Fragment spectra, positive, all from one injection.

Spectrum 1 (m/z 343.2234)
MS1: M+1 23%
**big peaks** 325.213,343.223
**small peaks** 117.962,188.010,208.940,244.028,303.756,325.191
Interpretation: Best ion formula, uncertain: C20H32NaO3+. Retention 543 s. Collision energy 40.
Peak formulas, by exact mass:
- 325.213 = C20H30NaO2+ loss of H2O
- 343.223 = C20H32NaO3+ (precursor)

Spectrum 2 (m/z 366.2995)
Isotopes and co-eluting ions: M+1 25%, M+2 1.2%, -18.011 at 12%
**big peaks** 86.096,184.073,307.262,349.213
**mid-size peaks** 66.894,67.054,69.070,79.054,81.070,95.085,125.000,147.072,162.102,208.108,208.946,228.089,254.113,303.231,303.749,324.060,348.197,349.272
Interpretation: Mass differences fit NH3 to 349.272. Fragments with one fitting formula: 162.102 C9H12N3+, 95.085 C7H11+, 86.096 C5H12N+, 81.070 C6H9+, 79.054 C6H7+, 69.070 C5H9+, 67.054 C5H7+. Retention 542 s. Collision energy 40.

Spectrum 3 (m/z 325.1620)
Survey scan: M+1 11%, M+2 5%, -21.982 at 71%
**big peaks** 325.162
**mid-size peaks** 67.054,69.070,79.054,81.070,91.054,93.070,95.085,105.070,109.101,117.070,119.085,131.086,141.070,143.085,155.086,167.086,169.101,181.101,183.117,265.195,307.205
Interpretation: Best ion formula, uncertain: C15H26NaO6+. The call may need more than this one scan. Retention 545 s. Collision energy 40.
Peak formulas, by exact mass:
- 67.054 = C5H7+
- 69.070 = C5H9+
- 79.054 = C6H7+
- 81.070 = C6H9+
- 91.054 = C7H7+
- 93.070 = C7H9+
- 95.085 = C7H11+
- 105.070 = C8H9+
- 109.101 = C8H13+
- 117.070 = C9H9+
- 119.085 = C9H11+
- 131.086 = C10H11+ loss of C5H15NaO6
- 141.070 = C11H9+ loss of C4H17NaO6
- 143.085 = C11H11+ loss of C4H15NaO6
- 155.086 = C12H11+ loss of C3H15NaO6
- 167.086 = C13H11+ loss of C2H15NaO6
- 169.101 = C13H13+ loss of C2H13NaO6
- 181.101 = C14H13+ loss of CH13NaO6
- 183.117 = C14H15+ loss of CH11NaO6
- 325.162 = C15H26NaO6+ (precursor)

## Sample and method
Sample origin: Homo sapiens
Instrument: Thermo Q Exactive HF-X Orbitrap
Run details: material: monocytes (cultured cells); method: reversed phase C18, positive mode; treatment: beta-glucan; sample source: Cultured cells; chromatography: Reversed phase; ACQUITY UPLC BEH C18 (100 x 2.1mm,1.7um)
Title: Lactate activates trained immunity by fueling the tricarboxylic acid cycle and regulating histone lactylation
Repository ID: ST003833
